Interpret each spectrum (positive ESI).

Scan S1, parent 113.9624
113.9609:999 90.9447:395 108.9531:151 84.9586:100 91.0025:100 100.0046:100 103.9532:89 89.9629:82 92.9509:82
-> Likely inorganic or metal-containing ion. Eluted at 428 s.

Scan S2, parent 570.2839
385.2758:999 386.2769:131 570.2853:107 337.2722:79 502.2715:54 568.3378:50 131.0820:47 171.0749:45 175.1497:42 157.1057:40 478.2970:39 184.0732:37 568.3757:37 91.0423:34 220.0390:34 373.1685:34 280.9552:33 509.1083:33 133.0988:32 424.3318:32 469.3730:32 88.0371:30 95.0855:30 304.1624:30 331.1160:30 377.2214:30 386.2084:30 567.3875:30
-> Composition C28H45NO9P+; not identified further. This scan alone may not settle the call. Eluted at 430 s.

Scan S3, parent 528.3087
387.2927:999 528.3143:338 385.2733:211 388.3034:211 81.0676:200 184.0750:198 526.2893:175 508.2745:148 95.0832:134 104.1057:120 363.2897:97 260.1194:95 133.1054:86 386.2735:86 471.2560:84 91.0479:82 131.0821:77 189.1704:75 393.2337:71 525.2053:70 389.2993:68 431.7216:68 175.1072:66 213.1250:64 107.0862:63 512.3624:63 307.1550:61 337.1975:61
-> Tentative composition C27H47NO7P+. Eluted at 447 s.

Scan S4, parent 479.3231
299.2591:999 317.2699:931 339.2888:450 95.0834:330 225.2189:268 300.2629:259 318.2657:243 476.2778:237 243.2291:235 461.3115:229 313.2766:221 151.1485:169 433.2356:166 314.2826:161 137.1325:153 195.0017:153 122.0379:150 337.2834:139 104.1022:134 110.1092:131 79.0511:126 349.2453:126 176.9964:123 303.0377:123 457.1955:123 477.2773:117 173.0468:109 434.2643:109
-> Neutral losses: H2O to 461.3115, C2H7N to 434.2643, C6H12O6 to 299.2591. Small ions: 137.1325 C10H17+. Candidate ion formulas, none certain: C25H43N4O5+ (score 0.23, explains 66%). Eluted at 451 s.

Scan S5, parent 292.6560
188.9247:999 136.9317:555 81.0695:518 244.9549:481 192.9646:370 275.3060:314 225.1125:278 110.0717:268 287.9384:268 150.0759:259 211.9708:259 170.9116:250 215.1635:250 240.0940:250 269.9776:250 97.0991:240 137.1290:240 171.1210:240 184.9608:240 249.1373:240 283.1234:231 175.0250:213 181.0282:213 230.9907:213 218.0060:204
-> Small ions: 81.0695 C6H9+. Eluted at 452 s.

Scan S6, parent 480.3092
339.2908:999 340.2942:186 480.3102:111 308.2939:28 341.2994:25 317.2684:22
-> Composition C23H47NO7P+; not identified further. This scan alone may not settle the call. Eluted at 457 s.

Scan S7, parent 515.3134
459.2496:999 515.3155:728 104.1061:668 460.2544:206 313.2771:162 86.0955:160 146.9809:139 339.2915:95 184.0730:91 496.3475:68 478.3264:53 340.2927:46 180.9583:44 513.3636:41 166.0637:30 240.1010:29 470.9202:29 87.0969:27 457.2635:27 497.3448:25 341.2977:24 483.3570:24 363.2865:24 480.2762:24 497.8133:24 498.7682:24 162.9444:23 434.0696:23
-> Neutral losses: C4H8 to 459.2496. Small ions: 104.1061 C5H14NO+. Eluted at 461 s.

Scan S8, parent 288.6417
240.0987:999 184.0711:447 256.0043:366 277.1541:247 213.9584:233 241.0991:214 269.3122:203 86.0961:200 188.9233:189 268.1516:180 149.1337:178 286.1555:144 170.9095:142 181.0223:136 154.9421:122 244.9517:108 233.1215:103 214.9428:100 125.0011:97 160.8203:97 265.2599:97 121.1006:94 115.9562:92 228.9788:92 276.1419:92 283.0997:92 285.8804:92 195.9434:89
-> Small ions: 86.0961 C5H12N+. Eluted at 462 s.

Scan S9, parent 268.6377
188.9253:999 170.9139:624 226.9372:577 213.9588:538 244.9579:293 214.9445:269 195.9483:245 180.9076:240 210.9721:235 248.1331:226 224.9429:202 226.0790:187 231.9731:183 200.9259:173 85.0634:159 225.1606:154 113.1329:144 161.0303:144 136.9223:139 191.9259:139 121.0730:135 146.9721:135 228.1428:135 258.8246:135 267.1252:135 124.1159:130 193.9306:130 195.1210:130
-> Likely inorganic or metal-containing ion. Eluted at 467 s.

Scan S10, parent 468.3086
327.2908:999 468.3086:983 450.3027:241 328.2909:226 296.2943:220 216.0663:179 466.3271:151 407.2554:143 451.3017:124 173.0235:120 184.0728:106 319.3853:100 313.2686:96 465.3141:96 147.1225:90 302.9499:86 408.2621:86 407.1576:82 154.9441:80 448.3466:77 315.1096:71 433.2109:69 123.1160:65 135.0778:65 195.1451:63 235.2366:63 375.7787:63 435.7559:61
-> Composition C22H47NO7P+; not identified further. Eluted at 476 s.

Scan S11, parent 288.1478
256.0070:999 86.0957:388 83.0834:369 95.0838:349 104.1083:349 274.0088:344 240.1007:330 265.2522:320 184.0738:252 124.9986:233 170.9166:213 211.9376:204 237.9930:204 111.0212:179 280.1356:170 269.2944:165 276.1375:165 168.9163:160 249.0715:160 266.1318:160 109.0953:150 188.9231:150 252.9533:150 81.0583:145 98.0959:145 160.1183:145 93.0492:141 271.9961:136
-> Small ions: 98.0959 C6H12N+, 86.0957 C5H12N+. Eluted at 476 s.

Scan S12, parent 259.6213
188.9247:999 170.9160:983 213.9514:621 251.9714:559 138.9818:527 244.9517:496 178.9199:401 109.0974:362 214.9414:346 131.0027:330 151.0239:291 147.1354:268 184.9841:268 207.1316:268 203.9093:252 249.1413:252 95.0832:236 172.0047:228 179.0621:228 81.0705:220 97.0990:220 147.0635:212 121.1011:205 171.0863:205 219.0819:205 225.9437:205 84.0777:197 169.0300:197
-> Unassigned. Eluted at 482 s.

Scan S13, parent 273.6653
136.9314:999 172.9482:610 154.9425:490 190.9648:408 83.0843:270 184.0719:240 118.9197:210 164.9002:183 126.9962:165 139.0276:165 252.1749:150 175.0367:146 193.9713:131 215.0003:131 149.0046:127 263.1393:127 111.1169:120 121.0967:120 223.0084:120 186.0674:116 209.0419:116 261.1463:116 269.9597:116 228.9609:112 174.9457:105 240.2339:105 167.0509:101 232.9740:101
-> Likely inorganic or metal-containing ion. This scan alone may not settle the call. Eluted at 485 s.

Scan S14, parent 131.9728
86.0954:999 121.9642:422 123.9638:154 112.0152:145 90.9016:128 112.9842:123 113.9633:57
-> Likely inorganic or metal-containing ion. Eluted at 503 s.

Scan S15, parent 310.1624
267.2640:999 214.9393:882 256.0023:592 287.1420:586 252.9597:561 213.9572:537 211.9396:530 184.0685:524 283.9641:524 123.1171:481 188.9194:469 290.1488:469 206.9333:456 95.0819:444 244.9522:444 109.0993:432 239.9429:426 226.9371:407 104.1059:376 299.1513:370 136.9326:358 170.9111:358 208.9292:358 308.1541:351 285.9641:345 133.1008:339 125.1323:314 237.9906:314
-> Small ions: 133.1008 C10H13+, 125.1323 C9H17+. Eluted at 510 s.

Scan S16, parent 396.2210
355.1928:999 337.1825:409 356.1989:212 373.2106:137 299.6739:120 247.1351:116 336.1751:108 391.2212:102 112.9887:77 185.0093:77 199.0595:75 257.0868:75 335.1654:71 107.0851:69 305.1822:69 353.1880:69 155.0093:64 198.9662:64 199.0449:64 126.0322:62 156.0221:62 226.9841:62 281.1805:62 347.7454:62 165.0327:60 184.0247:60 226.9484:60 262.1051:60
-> Small ions: 107.0851 C8H11+. Candidate ion formulas, none certain: C21H34NO4S+ (score 0.32, explains 48%). Eluted at 516 s.

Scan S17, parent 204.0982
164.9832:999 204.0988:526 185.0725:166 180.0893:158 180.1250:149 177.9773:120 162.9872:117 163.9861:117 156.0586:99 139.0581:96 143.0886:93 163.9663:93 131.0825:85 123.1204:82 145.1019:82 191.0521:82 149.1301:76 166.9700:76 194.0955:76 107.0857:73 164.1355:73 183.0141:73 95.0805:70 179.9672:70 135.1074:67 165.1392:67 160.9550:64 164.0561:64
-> Small ions: 107.0857 C8H11+. Eluted at 518 s.

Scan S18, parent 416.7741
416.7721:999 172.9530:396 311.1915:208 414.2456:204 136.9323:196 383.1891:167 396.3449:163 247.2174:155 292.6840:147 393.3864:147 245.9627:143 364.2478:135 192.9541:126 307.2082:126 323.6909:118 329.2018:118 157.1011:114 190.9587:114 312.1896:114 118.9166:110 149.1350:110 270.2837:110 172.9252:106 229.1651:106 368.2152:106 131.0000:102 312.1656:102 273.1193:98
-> Small ions: 157.1011 C12H13+. Eluted at 526 s.

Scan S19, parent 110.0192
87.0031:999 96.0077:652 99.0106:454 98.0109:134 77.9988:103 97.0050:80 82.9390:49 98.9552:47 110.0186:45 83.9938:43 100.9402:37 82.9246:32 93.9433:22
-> Probably not a sample metabolite as such: magnesium adduct ion, MgC2H7O2Na+. Eluted at 530 s.

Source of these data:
Organism or sample type: Mus musculus
Instrument: maXis
Preparation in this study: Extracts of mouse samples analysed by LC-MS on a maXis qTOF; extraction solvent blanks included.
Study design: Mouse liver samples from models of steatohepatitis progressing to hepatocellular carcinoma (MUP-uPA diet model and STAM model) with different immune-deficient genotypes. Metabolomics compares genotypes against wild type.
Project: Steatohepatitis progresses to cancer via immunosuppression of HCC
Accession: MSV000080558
